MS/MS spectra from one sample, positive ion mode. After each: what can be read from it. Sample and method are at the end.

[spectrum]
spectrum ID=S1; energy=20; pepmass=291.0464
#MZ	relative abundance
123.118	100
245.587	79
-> Ion formula probably C12H12NaO7+. This ion alone may not settle the call. Some main peaks are unassigned, so the spectrum may be mixed. Eluted at 0.3 min.

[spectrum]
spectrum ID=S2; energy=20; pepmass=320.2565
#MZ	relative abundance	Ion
109.095	3
121.054	18
121.066	100	C8H9O+ (loss of C12H25NO)
122.068	6
123.117	3
138.088	16
138.097	3
226.223	3
-> [M+H]+ of C20H33NO2; probably N-[2-(4-hydroxyphenyl)ethyl]dodecanamide, CCCCCCCCCCCC(=O)NCCc1ccc(O)cc1 or a near isomer. Eluted at 1.5 min.
Possible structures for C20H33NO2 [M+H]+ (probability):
  N-[2-(4-hydroxyphenyl)ethyl]dodecanamide, CCCCCCCCCCCC(=O)NCCc1ccc(O)cc1: 34%
  other: 66%

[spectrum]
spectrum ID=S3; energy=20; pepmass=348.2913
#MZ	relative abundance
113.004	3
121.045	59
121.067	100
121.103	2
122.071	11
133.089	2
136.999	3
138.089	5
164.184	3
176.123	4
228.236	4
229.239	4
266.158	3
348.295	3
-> Ion formula probably C22H38NO2+. Some main peaks are unassigned, so the spectrum may be mixed. Eluted at 2.0 min.

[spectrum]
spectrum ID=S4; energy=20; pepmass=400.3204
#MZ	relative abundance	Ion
121.066	100	C8H9O+
122.063	5
122.071	7
138.093	6
163.941	2
171.111	2
185.094	4	C13H13O+
206.112	6
224.209	3
316.218	2
-> Ion formula probably C26H42NO2+. A better scan would help confirm this. Eluted at 2.3 min.

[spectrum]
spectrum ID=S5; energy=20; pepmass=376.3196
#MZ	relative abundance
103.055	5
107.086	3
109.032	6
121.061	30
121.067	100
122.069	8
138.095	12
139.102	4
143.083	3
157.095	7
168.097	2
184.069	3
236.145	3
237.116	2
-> The ion is C24H42NO2+. A better scan would help confirm this. Some main peaks are unassigned, so the spectrum may be mixed. Eluted at 2.5 min.

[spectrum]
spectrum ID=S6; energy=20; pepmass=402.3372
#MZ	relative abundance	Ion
121.066	100	C8H9O+
122.068	11
138.092	18	C8H12NO+
402.332	9
-> A weak lead: FA 18:1 amide of tyramine, C26H43NO2, [M+H]+. Eluted at 2.6 min.

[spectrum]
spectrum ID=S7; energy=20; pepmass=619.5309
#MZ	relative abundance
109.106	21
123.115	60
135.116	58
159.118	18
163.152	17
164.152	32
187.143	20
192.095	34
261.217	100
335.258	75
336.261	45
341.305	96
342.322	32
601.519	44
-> Ion formula probably C39H71O5+. Some main peaks are unassigned, so the spectrum may be mixed. Eluted at 4.6 min.

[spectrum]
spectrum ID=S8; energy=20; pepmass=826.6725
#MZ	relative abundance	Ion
105.060	11
262.252	100	C18H32N+
617.597	16	C45H77+
628.583	20	C38H78NO5+ (loss of C10H14O4)
628.611	37
629.610	21	C39H81O5+ (loss of C9H11NO4)
630.607	23	C38H80NO5+ (loss of C10H12O4)
646.612	41	C42H80NO3+ (loss of C6H12O6)
647.608	11	C46H79O+ (loss of C2H13NO8)
648.612	16	C45H78NO+ (loss of C3H14O8)
666.641	11	C42H84NO4+ (loss of C6H8O5)
808.666	54	C48H90NO8+ (loss of H2O)
809.649	19	C48H89O9+ (loss of NH3)
809.686	21
-> Likely the lipid HexCer 42:2;O3 (C48H91NO9, [M+H]+). Eluted at 5.4 min.

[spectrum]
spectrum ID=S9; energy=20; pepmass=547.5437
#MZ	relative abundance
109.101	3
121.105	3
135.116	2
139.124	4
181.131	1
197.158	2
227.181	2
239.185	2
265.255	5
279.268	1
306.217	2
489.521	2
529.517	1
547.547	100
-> Small ions: 139.124 C8H15N2+. Formula: undetermined. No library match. Eluted at 7.5 min.

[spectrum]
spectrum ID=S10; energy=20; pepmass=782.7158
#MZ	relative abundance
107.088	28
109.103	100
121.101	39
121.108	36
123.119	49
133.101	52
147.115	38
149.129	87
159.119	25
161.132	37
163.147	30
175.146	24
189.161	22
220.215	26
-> Small ions: 109.103 C8H13+. Formula: undetermined. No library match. Eluted at 7.6 min.

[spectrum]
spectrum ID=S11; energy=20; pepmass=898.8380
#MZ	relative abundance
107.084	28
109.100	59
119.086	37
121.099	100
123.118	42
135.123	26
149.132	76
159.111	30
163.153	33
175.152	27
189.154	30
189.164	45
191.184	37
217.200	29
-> Small ions: 123.118 C9H15+. Formula: undetermined. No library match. Eluted at 9.9 min.

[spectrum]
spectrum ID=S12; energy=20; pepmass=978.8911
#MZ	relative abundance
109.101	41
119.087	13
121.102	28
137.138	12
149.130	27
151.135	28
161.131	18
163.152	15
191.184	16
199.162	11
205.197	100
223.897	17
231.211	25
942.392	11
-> Formula: undetermined. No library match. Eluted at 10.5 min.

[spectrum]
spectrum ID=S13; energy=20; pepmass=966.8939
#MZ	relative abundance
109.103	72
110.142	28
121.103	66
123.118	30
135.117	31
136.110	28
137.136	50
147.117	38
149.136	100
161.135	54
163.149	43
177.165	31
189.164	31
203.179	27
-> Small ions: 163.149 C12H19+, 123.118 C9H15+, 109.103 C8H13+. Formula: undetermined. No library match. Eluted at 10.6 min.

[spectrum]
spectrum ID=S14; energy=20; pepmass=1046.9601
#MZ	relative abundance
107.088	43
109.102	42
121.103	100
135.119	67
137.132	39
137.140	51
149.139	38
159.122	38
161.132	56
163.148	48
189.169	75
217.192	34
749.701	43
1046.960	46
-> Small ions: 149.139 C5H17N4O+, 109.102 C8H13+. Formula: undetermined. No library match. Eluted at 11.3 min.

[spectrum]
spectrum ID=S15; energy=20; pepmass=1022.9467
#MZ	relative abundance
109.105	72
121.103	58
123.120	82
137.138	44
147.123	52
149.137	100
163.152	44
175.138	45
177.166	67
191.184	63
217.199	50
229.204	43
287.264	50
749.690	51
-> Small ions: 147.123 C5H15N4O+. Formula: undetermined. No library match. Eluted at 11.7 min.

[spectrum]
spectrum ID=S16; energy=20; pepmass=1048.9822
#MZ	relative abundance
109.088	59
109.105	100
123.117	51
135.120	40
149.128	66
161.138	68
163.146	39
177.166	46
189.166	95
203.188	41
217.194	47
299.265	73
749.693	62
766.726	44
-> Small ions: 123.117 C9H15+. Formula: undetermined. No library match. Eluted at 11.7 min.

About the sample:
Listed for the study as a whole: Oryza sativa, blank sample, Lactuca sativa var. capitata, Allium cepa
Acquired on: Waters Xevo G2 Q-Tof
Sample metadata: tissue: leaf, stem; cultivar: Tsurunashiyakko; growth med: soil (promix and vermiculite); organism: Cucurbita maxima
Title: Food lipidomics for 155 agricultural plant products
